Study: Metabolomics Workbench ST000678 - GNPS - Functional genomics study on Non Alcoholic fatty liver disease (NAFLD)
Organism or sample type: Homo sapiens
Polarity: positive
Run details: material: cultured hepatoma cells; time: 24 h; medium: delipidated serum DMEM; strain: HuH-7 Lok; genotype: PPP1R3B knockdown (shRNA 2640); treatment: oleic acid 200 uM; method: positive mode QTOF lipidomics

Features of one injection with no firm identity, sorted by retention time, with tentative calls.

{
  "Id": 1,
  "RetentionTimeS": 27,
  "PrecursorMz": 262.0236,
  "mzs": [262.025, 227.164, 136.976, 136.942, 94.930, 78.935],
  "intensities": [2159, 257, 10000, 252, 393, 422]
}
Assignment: Likely inorganic or metal-containing ion. (p = 0.80)

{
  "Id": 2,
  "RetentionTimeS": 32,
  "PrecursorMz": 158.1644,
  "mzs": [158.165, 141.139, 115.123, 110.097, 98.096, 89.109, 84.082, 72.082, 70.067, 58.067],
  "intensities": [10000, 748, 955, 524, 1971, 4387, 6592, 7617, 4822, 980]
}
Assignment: Ion formula probably C8H20N3+. This spectrum alone may not be enough to confirm it.

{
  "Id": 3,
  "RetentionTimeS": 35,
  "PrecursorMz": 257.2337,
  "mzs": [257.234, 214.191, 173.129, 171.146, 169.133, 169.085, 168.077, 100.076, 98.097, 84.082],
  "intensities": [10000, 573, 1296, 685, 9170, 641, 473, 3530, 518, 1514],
  "ion": ["C13H29N4O+ (precursor)", "C11H24N3O+", "", "", "C9H17N2O+", "", "", "C5H10NO+", "C6H12N+", "C5H10N+"]
}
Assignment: Ion formula C13H29N4O+; adduct and structure open. This scan alone may not settle the call. (p = 0.93)
